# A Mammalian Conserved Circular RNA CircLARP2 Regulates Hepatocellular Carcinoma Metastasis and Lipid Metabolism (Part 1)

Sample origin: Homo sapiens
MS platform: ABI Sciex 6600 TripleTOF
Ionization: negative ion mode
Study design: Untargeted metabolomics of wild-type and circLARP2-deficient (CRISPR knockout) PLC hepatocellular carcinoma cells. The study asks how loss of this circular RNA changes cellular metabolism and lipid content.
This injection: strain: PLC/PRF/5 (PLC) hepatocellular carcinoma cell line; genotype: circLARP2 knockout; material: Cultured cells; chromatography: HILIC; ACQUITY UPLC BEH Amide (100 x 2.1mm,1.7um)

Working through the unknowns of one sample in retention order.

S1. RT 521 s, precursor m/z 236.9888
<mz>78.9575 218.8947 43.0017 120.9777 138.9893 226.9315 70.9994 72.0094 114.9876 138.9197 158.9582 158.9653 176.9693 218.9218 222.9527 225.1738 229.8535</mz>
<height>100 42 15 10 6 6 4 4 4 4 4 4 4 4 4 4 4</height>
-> Likely inorganic or metal-containing ion. The spectrum may be mixed.

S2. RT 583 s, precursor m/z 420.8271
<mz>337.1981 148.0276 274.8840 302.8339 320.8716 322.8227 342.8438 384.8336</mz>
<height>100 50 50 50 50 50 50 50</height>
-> Likely inorganic or metal-containing ion.

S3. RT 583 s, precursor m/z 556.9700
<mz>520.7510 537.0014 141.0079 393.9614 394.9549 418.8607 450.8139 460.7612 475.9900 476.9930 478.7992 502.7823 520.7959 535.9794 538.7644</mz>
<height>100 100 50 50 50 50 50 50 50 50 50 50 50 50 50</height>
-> Likely inorganic or metal-containing ion.

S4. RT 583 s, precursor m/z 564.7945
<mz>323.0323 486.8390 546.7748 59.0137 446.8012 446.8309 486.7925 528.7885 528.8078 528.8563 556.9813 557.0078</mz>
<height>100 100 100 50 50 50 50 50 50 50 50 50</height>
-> Likely inorganic or metal-containing ion.

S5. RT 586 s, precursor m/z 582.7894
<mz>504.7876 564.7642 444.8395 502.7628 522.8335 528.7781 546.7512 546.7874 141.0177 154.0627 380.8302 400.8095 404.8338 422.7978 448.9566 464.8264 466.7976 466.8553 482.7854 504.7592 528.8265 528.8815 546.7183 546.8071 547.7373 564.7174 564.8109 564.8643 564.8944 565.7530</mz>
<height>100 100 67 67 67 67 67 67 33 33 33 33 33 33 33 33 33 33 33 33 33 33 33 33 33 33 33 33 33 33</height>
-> Likely inorganic or metal-containing ion.

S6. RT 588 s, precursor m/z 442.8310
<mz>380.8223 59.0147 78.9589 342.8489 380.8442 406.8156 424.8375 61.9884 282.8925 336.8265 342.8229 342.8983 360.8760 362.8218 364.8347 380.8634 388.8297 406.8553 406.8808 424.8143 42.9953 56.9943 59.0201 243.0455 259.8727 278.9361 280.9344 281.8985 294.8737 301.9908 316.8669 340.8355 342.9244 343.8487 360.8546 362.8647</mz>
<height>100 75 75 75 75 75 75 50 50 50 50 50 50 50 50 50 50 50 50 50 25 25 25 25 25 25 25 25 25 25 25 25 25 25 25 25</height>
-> Likely inorganic or metal-containing ion.

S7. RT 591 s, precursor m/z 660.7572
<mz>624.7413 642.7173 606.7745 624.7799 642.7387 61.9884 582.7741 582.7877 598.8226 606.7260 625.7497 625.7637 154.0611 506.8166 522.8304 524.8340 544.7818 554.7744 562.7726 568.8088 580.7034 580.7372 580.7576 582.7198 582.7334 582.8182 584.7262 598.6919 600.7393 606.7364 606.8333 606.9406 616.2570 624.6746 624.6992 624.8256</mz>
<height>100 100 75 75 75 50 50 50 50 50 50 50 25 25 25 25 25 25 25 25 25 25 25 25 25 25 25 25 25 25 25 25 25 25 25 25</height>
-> Likely inorganic or metal-containing ion. The spectrum may be mixed.

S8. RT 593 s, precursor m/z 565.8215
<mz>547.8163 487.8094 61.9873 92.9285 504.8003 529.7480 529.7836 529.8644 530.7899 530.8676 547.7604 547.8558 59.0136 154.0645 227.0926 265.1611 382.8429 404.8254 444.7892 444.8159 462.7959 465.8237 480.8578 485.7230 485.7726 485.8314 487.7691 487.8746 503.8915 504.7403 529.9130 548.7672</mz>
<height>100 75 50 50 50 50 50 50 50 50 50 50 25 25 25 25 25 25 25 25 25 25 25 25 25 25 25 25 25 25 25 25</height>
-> Likely inorganic or metal-containing ion.

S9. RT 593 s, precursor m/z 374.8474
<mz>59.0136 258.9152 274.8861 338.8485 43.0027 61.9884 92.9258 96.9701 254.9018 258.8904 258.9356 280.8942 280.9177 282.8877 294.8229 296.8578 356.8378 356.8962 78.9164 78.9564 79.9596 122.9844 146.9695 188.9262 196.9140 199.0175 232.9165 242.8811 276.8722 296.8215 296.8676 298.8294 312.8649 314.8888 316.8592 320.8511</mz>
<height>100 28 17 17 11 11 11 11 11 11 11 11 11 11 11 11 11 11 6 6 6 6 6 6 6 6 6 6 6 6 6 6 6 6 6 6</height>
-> Likely inorganic or metal-containing ion. The spectrum may be mixed.

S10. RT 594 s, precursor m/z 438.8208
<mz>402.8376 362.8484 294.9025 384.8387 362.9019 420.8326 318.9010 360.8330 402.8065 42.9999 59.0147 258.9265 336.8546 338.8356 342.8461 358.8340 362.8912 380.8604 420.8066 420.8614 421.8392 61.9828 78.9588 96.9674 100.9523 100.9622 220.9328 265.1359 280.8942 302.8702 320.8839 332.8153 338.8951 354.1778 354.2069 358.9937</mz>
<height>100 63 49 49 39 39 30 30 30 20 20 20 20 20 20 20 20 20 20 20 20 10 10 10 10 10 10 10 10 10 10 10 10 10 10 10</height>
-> Likely inorganic or metal-containing ion. The spectrum may be mixed.

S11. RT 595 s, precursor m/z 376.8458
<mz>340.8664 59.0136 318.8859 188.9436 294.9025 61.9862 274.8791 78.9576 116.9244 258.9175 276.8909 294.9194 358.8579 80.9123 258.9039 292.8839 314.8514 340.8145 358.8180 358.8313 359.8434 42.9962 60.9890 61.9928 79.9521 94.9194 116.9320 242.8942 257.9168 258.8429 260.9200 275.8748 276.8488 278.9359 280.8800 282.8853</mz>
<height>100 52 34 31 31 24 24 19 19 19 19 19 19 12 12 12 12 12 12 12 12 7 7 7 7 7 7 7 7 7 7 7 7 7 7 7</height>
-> Likely inorganic or metal-containing ion. The spectrum may be mixed.

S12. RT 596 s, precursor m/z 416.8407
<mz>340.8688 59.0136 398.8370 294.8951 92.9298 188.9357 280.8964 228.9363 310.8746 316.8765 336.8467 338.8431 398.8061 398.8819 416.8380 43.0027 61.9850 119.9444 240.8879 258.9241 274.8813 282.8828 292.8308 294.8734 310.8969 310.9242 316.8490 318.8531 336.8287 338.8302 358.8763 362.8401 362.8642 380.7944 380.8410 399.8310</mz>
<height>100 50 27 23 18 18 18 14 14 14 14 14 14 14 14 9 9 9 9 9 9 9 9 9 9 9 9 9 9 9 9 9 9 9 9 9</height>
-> Likely inorganic or metal-containing ion. The spectrum may be mixed.

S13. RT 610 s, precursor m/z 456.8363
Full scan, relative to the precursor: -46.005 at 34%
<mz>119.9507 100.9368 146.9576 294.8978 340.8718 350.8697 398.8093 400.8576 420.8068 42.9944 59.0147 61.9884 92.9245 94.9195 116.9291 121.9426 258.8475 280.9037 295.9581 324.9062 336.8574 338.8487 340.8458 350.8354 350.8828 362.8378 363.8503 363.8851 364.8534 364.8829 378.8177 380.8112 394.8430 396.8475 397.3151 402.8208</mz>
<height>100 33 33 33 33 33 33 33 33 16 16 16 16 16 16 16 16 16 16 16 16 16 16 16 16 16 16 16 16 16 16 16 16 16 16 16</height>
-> Likely inorganic or metal-containing ion.

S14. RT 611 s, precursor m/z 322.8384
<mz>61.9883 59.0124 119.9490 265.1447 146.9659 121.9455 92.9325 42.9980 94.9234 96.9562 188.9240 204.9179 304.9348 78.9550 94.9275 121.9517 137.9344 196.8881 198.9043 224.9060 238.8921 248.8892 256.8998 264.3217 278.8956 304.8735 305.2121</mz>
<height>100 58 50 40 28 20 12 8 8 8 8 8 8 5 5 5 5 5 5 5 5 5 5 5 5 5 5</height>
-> Likely inorganic or metal-containing ion.

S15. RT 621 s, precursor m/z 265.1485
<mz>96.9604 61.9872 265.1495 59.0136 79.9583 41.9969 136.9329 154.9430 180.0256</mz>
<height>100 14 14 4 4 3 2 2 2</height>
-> Tentative composition C12H25O4S-. This spectrum alone may not be enough to confirm it.
Peak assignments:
- 59.0136 = C2H3O2-
- 96.9604 = HO4S-
- 265.1495 = C12H25O4S- precursor

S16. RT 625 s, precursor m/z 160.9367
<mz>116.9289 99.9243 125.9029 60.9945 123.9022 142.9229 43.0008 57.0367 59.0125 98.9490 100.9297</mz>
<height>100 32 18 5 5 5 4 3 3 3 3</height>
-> Likely inorganic or metal-containing ion.
